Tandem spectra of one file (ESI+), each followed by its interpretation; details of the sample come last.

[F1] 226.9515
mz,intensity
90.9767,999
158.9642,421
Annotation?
Reads as salt cluster ion (C3HO4F3Na3+). Confidence 0.97.

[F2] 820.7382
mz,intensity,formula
521.4562,999,C33H61O4+
603.5342,431,C39H71O4+
820.7410,661,precursor
What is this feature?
Ion C51H98NO6+, likely [M+NH4]+ of C51H94O6; structure open. A better scan would help confirm this. Confidence 0.91.

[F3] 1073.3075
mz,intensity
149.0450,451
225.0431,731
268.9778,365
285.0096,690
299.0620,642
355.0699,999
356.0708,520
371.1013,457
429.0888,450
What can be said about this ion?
Reads as siloxane background ion. Confidence 0.95.

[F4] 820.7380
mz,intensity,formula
95.0855,184,C7H11+
521.4562,999,C33H61O4+
603.5346,368,C39H71O4+
What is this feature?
Ion C51H98NO6+, likely [M+NH4]+ of C51H94O6; structure open. Confidence 1.00.

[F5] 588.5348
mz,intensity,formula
79.0543,77,C6H7+
93.0699,163,C7H9+
107.0855,68,C8H11+
163.1483,93,C12H19+
241.1953,142,C18H25+
258.2217,218,C18H28N+
259.2055,151,C18H27O+
276.2327,173,C18H30NO+
294.2435,65,C18H32NO2+
312.3260,79,C20H42NO+
552.5127,65,C38H66NO+ loss of 2 H2O
570.5245,999,C38H68NO2+ loss of H2O
571.5268,68,
588.5353,954,precursor
Identity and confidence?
Probably Cer 38:4;O2, C38H69NO3, as [M+H]+. Confidence 0.81.

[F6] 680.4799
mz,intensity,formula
495.2656,350,C30H40O4P+
607.3915,284,C38H56O4P+ loss of C4H11N
663.4534,999,C42H64O4P+ loss of NH3
What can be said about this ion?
Likely Tris(2,4-di-tert-butylphenyl)phosphate, CC(C)(C)c1ccc(OP(=O)(Oc2ccc(C(C)(C)C)cc2C(C)(C)C)Oc2ccc(C(C)(C)C)cc2C(C)(C)C)c(C(C)(C)C)c1 (C42H63O4P, [M+NH4]+). Confidence 0.72.
Structure candidates for C42H63O4P [M+NH4]+, most likely first: Tris(2,4-di-tert-butylphenyl)phosphate, CC(C)(C)c1ccc(OP(=O)(Oc2ccc(C(C)(C)C)cc2C(C)(C)C)Oc2ccc(C(C)(C)C)cc2C(C)(C)C)c(C(C)(C)C)c1: 72% | not listed: 28%

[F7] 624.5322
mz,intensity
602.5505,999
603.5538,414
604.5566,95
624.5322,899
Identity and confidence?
Tentative composition C39H71NNaO3+. This ion alone may not settle the call. Some main peaks are unassigned, so the spectrum may be mixed.

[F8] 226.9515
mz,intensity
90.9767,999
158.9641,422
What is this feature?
Reads as salt cluster ion (C3HO4F3Na3+). Confidence 0.97.

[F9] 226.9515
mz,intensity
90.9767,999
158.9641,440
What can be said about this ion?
Reads as salt cluster ion (C3HO4F3Na3+). Confidence 0.97.

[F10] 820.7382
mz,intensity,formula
521.4562,999,C33H61O4+
603.5345,378,C39H71O4+
820.7397,651,precursor
Identity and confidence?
Ion C51H98NO6+, likely [M+NH4]+ of C51H94O6; structure open. A better scan would help confirm this. Confidence 0.91.

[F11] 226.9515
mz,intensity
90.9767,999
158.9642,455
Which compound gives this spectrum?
Reads as salt cluster ion (C3HO4F3Na3+). Confidence 0.97.

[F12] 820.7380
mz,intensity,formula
521.4561,999,C33H61O4+
603.5342,364,C39H71O4+
Best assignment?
Ion C51H98NO6+, likely [M+NH4]+ of C51H94O6; structure open. A better scan would help confirm this. Confidence 0.92.

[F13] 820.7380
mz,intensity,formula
95.0855,162,C7H11+
521.4562,999,C33H61O4+
603.5344,362,C39H71O4+
Which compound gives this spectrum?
Ion C51H98NO6+, likely [M+NH4]+ of C51H94O6; structure open. Class: Glycerolipids. Confidence 1.00.

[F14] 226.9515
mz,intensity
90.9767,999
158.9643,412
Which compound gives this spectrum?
Reads as salt cluster ion (C3HO4F3Na3+). Confidence 0.97.

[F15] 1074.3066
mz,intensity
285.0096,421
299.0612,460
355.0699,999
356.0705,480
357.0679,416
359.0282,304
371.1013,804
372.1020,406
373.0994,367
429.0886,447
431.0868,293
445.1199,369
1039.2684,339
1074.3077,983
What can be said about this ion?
Reads as siloxane background ion. Confidence 0.95.

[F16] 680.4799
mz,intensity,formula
327.0780,876,C18H16O4P+
607.3900,766,C38H56O4P+ loss of C4H11N
663.4527,999,C42H64O4P+ loss of NH3
Best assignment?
Tentatively Tris(2,4-di-tert-butylphenyl)phosphate, CC(C)(C)c1ccc(OP(=O)(Oc2ccc(C(C)(C)C)cc2C(C)(C)C)Oc2ccc(C(C)(C)C)cc2C(C)(C)C)c(C(C)(C)C)c1 (C42H63O4P, [M+NH4]+). Confidence 0.52.
Structure candidates for C42H63O4P [M+NH4]+, most likely first: Tris(2,4-di-tert-butylphenyl)phosphate, CC(C)(C)c1ccc(OP(=O)(Oc2ccc(C(C)(C)C)cc2C(C)(C)C)Oc2ccc(C(C)(C)C)cc2C(C)(C)C)c(C(C)(C)C)c1: 52% | not listed: 48%

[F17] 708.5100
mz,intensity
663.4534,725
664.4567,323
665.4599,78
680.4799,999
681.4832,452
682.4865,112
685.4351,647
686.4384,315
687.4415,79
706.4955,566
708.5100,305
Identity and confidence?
Precursor loses C2H4 to 680.4799, C2H7N to 663.4534.

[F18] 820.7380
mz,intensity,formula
521.4562,999,C33H61O4+
603.5344,360,C39H71O4+
820.7388,589,precursor
Identity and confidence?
Ion C51H98NO6+, likely [M+NH4]+ of C51H94O6; structure open. Class: Glycerolipids. A better scan would help confirm this. Confidence 0.92.

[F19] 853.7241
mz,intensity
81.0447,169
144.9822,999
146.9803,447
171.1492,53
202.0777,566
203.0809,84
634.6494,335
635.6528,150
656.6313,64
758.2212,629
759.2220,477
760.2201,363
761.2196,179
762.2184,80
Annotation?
Low-mass fragments fit 171.1492 C9H19N2O+, 81.0447 C4H5N2+.

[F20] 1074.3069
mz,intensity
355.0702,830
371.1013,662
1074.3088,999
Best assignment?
Reads as siloxane background ion. Confidence 0.95.

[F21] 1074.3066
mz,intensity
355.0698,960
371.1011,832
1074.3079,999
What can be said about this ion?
Reads as siloxane background ion. Confidence 0.95.

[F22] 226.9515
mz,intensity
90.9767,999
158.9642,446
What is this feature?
Reads as salt cluster ion (C3HO4F3Na3+). Confidence 0.97.

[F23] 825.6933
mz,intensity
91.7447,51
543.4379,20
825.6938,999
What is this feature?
Composition C51H94NaO6+; not identified further. This ion alone may not settle the call.

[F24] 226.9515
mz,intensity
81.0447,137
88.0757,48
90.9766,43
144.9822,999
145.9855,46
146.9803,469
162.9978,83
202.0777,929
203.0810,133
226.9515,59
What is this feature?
Reads as salt cluster ion (C3HO4F3Na3+). A better scan would help confirm this. Confidence 0.95.

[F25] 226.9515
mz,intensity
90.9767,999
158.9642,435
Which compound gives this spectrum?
Reads as salt cluster ion (C3HO4F3Na3+). Confidence 0.97.

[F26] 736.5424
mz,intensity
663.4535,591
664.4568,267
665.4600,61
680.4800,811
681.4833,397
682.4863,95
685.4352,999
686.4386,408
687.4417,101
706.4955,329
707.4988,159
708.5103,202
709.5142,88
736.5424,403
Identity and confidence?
Precursor loses C2H4 to 708.5103, C4H8 to 680.4800.

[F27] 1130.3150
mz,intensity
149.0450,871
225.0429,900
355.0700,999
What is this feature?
Reads as siloxane background ion. Confidence 0.95.

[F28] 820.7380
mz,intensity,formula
521.4563,999,C33H61O4+
603.5346,343,C39H71O4+
820.7390,650,precursor
Annotation?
Ion C51H98NO6+, likely [M+NH4]+ of C51H94O6; structure open. A better scan would help confirm this. Confidence 0.92.

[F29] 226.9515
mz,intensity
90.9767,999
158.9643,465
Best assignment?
Reads as salt cluster ion (C3HO4F3Na3+). Confidence 0.97.
